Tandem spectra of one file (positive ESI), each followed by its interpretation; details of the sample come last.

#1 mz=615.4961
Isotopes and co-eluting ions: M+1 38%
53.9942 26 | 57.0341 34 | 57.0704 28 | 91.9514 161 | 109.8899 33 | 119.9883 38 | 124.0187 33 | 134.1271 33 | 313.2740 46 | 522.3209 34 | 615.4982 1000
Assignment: No annotation. tR 766 s. Energy setting: 27.5.

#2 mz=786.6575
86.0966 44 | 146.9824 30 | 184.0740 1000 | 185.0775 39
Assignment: Likely the lipid SM 40:2;O2 (C45H89N2O6P, [M+H]+). The selected precursor is its M+1 isotope peak. The spectrum may be mixed. tR 766 s. Energy setting: 27.5.

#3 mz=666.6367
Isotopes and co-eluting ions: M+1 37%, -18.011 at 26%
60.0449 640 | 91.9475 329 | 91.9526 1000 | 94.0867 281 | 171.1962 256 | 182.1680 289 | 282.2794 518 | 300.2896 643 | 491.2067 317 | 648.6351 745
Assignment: Best ion formula, uncertain: C42H84NO4+. Class: Sphingolipids. tR 864 s. Energy setting: 27.5.
Fragment ions: 60.0449 C2H6NO+; 282.2794 C18H36NO+; 300.2896 C18H38NO2+; 648.6351 C42H82NO3+ (loss of H2O)

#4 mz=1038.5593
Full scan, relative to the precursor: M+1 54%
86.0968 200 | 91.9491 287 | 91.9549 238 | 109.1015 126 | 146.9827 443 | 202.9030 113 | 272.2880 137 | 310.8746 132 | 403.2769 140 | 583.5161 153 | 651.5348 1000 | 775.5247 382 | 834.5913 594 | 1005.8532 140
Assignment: Unknown. tR 751 s. Energy setting: 27.5.

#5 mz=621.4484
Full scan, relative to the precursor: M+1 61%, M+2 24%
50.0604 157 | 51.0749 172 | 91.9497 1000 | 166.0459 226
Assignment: Composition C35H66KO6+; not identified further. This ion alone may not settle the call. Much of the strong signal is not assigned to this ion. tR 751 s. Energy setting: 27.5.

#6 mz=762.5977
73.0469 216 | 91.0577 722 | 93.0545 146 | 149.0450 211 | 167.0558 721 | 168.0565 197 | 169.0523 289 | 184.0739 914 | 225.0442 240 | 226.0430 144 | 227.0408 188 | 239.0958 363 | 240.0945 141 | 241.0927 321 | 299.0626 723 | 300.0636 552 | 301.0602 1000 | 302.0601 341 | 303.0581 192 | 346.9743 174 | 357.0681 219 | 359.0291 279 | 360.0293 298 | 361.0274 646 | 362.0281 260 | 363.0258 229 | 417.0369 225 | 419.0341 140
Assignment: Composition C42H85NO8P+; not identified further. This scan alone may not settle the call. The spectrum may be mixed. tR 751 s. Energy setting: 27.5.

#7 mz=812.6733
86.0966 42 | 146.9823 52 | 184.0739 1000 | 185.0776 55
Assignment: Likely the lipid SM 42:3;O2 (C47H91N2O6P, [M+H]+). The selected precursor is its M+1 isotope peak. The spectrum may be mixed. tR 803 s. Energy setting: 27.5.

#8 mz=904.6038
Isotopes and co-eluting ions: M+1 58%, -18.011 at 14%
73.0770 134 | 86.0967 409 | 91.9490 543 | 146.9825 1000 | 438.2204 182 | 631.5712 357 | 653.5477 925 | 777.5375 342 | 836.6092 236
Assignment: Unassigned. tR 833 s. Energy setting: 27.5.

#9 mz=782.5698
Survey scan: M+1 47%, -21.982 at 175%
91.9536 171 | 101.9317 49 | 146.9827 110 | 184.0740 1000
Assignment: Likely the lipid PC 36:4 (C44H80NO8P, [M+H]+). tR 854 s. Energy setting: 27.5.
Fragment ions: 184.0740 C5H15NO4P+

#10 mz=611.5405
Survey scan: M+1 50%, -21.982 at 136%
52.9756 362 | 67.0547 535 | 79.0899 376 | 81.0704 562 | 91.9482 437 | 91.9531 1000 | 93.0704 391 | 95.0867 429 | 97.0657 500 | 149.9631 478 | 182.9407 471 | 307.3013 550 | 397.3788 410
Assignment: Best ion formula, uncertain: C39H72NaO3+. This ion alone may not settle the call. tR 744 s. Energy setting: 27.5.
Fragment ions: 67.0547 C5H7+; 81.0704 C6H9+; 93.0704 C7H9+; 95.0867 C7H11+; 97.0657 C6H9O+; 307.3013 C21H39O+

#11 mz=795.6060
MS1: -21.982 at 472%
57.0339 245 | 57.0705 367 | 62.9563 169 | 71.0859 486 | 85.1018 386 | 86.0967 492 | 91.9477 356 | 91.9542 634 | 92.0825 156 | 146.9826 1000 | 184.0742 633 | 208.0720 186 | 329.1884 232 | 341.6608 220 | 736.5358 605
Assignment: Tentatively the lipid PC O-36:2 (C44H86NO7P, [M+Na]+). The selected precursor is its M+1 isotope peak. tR 769 s. Energy setting: 27.5.

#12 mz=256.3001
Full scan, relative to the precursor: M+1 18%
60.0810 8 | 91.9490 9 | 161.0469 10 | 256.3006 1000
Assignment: Best ion formula, uncertain: C17H38N+. tR 738 s. Energy setting: 27.5.

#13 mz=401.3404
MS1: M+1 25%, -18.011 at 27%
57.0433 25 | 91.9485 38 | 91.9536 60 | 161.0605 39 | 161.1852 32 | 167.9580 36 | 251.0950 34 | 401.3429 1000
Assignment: Best ion formula, uncertain: C27H45O2+. This ion alone may not settle the call. tR 870 s. Energy setting: 27.5.

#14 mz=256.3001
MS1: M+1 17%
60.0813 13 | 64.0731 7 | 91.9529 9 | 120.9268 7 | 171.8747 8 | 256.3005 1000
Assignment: Composition C17H38N+; not identified further. tR 835 s. Energy setting: 27.5.

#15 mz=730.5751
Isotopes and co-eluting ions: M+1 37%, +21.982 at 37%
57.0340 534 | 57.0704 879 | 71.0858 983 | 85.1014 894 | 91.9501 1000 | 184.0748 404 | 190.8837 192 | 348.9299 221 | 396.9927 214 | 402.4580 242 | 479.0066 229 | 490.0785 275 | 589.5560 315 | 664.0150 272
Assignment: Composition C41H81NO7P+; not identified further. Class: Glycerophospholipids. tR 799 s. Energy setting: 27.5.
Fragment ions: 57.0340 C3H5O+; 57.0704 C4H9+; 71.0858 C5H11+; 85.1014 C6H13+; 589.5560 C39H73O3+

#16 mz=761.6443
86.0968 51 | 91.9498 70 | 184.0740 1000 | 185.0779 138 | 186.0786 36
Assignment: Likely the lipid SM 38:1;O2 (C43H87N2O6P, [M+H]+). The selected precursor is its M+2 isotope peak. The spectrum may be mixed. tR 766 s. Energy setting: 27.5.

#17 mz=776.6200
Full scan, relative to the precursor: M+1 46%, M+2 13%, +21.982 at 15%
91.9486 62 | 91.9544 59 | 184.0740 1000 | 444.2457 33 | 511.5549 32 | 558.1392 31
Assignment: Likely the lipid PC 35:0 (C43H86NO8P, [M+H]+). This scan alone may not settle the call. tR 839 s. Energy setting: 27.5.
Fragment ions: 184.0740 C5H15NO4P+

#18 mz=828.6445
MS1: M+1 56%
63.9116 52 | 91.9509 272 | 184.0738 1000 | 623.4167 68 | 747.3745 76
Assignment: Best ion formula, uncertain: C47H91NO8P+. tR 870 s. Energy setting: 27.5.
Fragment ions: 184.0738 C5H15NO4P+

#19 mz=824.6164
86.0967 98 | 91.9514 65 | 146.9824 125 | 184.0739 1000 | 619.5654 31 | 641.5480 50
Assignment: Best ion formula, uncertain: C45H88NNaO8P+. Class: Glycerophospholipids. This scan alone may not settle the call. The spectrum may be mixed. tR 851 s. Energy setting: 27.5.
Fragment ions: 86.0967 C5H12N+; 146.9824 C2H5NaO4P+

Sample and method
Instrument: Thermo Q Exactive Orbitrap
Run type: pooled QC
Run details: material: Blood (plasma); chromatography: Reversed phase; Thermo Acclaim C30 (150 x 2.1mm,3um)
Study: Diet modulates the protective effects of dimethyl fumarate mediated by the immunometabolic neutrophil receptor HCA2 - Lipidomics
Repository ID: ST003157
